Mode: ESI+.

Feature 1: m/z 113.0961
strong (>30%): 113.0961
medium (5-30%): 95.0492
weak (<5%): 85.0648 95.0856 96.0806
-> C7H13O+; most likely C7H12O as [M+H]+. No structure assigned. Retention time: 1.1 min.

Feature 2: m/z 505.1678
strong (>30%): 203.0524 [C6H12NaO6+] 505.1667 [precursor]
medium (5-30%): 76.0726 137.0595 [C8H9O2+] 190.8654 202.8450 235.1797 325.1065 398.4439
-> Ion formula C23H30NaO11+; adduct and structure open. This scan alone may not settle the call. Estimated probability 0.93. Retention time: 1.9 min.

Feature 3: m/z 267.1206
strong (>30%): 267.1202 [precursor]
medium (5-30%): 125.0599 [C7H9O2+] 149.0956 [C10H13O+] 189.1270 191.1064 [C12H15O2+ (H5NaO3 lost)] 209.1176 [C12H17O3+ (H3NaO2 lost)] 249.1483
weak (<5%): 87.9101 99.0438 [C5H7O2+] 105.0702 [C8H9+] 123.0806 [C8H11O+] 133.0998 167.1066 [C10H15O2+] 181.1229 [C11H17O2+ (CH3NaO3 lost)] 231.1386 249.1108 [C12H18NaO4+ (H2O lost)]
-> C12H20NaO5+; most likely C12H20O5 as [M+Na]+. No structure assigned. Estimated probability 0.81. Retention time: 1.9 min.

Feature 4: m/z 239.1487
strong (>30%): 89.0598 [C4H9O2+ (piece *CCOCCO)] 133.0860 [C6H13O3+ (piece *CCOCCOCCO)]
medium (5-30%): 177.1119 [C8H17O4+ (piece *CCOCCOCCOCCO)] 239.1491 [precursor]
weak (<5%): 87.0438 111.0800 151.0963 175.0750 179.0688 179.1062 221.1172
-> Likely pentaethylene glycol, OCCOCCOCCOCCOCCO (C10H22O6, [M+H]+). Likely class: Organooxygen compounds. Estimated probability 0.89. Retention time: 1.0 min.
Ranked candidates for C10H22O6 [M+H]+: pentaethylene glycol, OCCOCCOCCOCCOCCO, p=0.89; other, p=0.11

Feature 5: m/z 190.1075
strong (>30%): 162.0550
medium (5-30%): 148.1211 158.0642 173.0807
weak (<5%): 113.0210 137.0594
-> Ion formula C8H16NO4+; adduct and structure open. This scan alone may not settle the call. Some main peaks are unassigned, so the spectrum may be mixed. Retention time: 1.2 min.

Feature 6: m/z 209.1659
strong (>30%): 96.0808 [C6H10N+] 113.1074 [C6H13N2+ (C6H8O lost)] 209.1658 [precursor]
medium (5-30%): 79.0546 [C6H7+] 93.0699 [C7H9+] 95.0492 [C6H7O+] 95.0853 [C7H11+] 99.0440 107.0855 [C8H11+] 109.0648 [C7H9O+] 121.0646 [C8H9O+ (C4H12N2 lost)] 121.1010 [C9H13+ (C3H8N2O lost)] 123.0805 [C8H11O+ (C4H10N2 lost)] 131.0856 [C10H11+ (C2H10N2O lost)] 135.0810 [C9H11O+ (C3H10N2 lost)] 149.0600 149.0963 [C10H13O+ (C2H8N2 lost)] 151.0753 151.1117 [C10H15O+ (C2H6N2 lost)] 163.0754 177.0547 191.0700 191.1067
weak (<5%): 81.0699 83.0490 91.0539 105.0701 107.0493 133.1017 145.1010 150.0917 163.1119 [C11H15O+ (CH6N2 lost)] 167.1068 181.0497 191.1255 191.1425
-> Ion formula C12H21N2O+; adduct and structure open. This scan alone may not settle the call. Estimated probability 0.94. Retention time: 1.1 min.
Ranked candidates for C12H20N2O [M+H]+: 1-(3,4,5,6-tetrahydro-2H-azepin-7-yl)azepan-2-one, O=C1CCCCCN1C1=NCCCCC1, p=0.10; other, p=0.90

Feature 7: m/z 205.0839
strong (>30%): 147.0416 [C7H8NaO2+ (C3H6O lost)] 205.0837 [precursor]
medium (5-30%): 147.0815 [C10H11O+ (H3NaO2 lost)] 149.0231 159.0801 163.1109 188.0691
weak (<5%): 127.9617
-> Ion formula C10H14NaO3+; adduct and structure open. This scan alone may not settle the call. Estimated probability 0.94. Retention time: 1.3 min.

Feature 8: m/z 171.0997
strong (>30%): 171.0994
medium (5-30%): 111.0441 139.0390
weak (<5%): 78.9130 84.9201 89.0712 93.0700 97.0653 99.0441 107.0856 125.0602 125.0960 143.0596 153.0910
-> By mass alone: 125.0960 C8H13O+, 125.0602 C7H9O2+, 111.0441 C6H7O2+, 107.0856 C8H11+, 99.0441 C5H7O2+, 97.0653 C6H9O+. No formula scored well. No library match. Retention time: 1.8 min.

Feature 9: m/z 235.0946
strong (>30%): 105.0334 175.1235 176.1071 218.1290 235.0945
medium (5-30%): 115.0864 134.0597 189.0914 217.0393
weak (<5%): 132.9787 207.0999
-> Best ion formula, uncertain: C11H16NaO4+. This ion alone may not settle the call. Retention time: 1.9 min.

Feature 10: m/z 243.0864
strong (>30%): 114.0914 140.0467 [C7H8O3+•] 155.0703 [C8H11O3+ (C3H4O3 lost)] 181.0497 [C9H9O4+ (C2H6O2 lost)]
medium (5-30%): 95.0491 [C6H7O+] 123.0443 [C7H7O2+] 137.0597 [C8H9O2+] 165.0546 [C9H9O3+ (C2H6O3 lost)] 179.0705 [C10H11O3+ (CH2O2 + H2O lost)] 180.0416 193.0495 [C10H9O4+ (CH6O2 lost)] 195.0650 [C10H11O4+ (CH4O2 lost)] 207.0651 [C11H11O4+ (2 H2O lost)] 208.1341 215.0590 225.0756 [C11H13O5+ (H2O lost)] 225.1601 243.0859 [precursor]
weak (<5%): 85.0650 91.0542 107.0495 109.0649 [C7H9O+] 119.0493 131.1179 133.0283 [C8H5O2+] 135.0446 145.0173 147.0441 163.0279 197.0486
-> Ion formula C11H15O6+; adduct and structure open. Likely class: Organooxygen compounds. Estimated probability 1.00. Retention time: 1.1 min.

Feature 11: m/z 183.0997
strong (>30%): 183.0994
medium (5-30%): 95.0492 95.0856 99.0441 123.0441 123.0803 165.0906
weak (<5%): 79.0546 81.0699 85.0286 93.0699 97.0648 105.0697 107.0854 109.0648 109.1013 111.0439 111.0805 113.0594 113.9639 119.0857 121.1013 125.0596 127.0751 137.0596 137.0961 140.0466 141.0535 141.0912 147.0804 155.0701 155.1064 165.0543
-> By mass alone: 141.0912 C8H13O2+, 137.0961 C9H13O+, 125.0596 C7H9O2+, 123.0441 C7H7O2+, 121.1013 C9H13+, 111.0805 C7H11O+, 109.1013 C8H13+, 109.0648 C7H9O+, 107.0854 C8H11+, 105.0697 C8H9+, 99.0441 C5H7O2+, 97.0648 C6H9O+, 95.0856 C7H11+, 95.0492 C6H7O+, 93.0699 C7H9+, 81.0699 C6H9+. No formula scored well. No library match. Retention time: 1.0 min.

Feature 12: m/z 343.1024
strong (>30%): 181.0494 [C9H9O4+]
medium (5-30%): 81.0337 [C5H5O+] 109.0283 [C6H5O2+] 140.0469 155.0699 [C8H11O3+] 325.0923 [C15H17O8+ (H2O lost)]
weak (<5%): 85.0286 [C4H5O2+] 171.0652 199.0603 [C9H11O5+]
-> Tentatively COc1cc(C(=O)OCC2OC(O)C(O)C(O)C2O)cc(OC)c1O or a related isomer (C15H20O10, [M+H-H2O]+). Likely class: Tannins. Estimated probability 0.59. Retention time: 1.6 min.
Ranked candidates for C15H20O10 [M+H-H2O]+: COc1cc(C(=O)OCC2OC(O)C(O)C(O)C2O)cc(OC)c1O, p=0.59; Benzoic acid + 1O, 2MeO, O-Hex, COc1cc(C(=O)OC2OC(CO)C(O)C(O)C2O)cc(OC)c1O, p=0.05; other, p=0.36

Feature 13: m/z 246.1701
strong (>30%): 187.0965 [C9H15O4+ (C3H9N lost)] 246.1708 [precursor]
medium (5-30%): 86.0601 [C4H8NO+] 99.0441 [C5H7O2+] 113.0602 [C6H9O2+] 115.0754 [C6H11O2+] 153.9800
weak (<5%): 219.9611
-> C12H24NO4+; most likely C12H24NO4 as [M]+. No structure assigned. Likely class: Organonitrogen compounds. Estimated probability 0.87. Retention time: 1.1 min.

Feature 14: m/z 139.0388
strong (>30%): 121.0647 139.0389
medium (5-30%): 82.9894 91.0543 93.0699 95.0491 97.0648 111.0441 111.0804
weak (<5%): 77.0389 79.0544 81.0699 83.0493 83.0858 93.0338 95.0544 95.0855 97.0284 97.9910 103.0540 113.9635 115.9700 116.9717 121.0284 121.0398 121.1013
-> Ion formula C7H7O3+; adduct and structure open. Retention time: 1.6 min.

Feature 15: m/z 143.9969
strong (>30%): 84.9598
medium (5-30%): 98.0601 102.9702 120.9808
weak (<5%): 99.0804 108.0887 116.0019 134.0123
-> Likely inorganic or metal-containing ion. Estimated probability 0.80. Retention time: 1.6 min.

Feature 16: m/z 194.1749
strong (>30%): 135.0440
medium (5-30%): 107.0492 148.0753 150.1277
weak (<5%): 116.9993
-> No formula scored well. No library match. Retention time: 1.7 min.

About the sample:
Source given for the study: Homo sapiens
MS platform: Q Exactive
Preparation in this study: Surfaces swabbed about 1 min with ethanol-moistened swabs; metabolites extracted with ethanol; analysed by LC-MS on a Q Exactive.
Material: surface swab
Setting: house
Extract: ethanol
Data set: Homechem LCMS data
Accession: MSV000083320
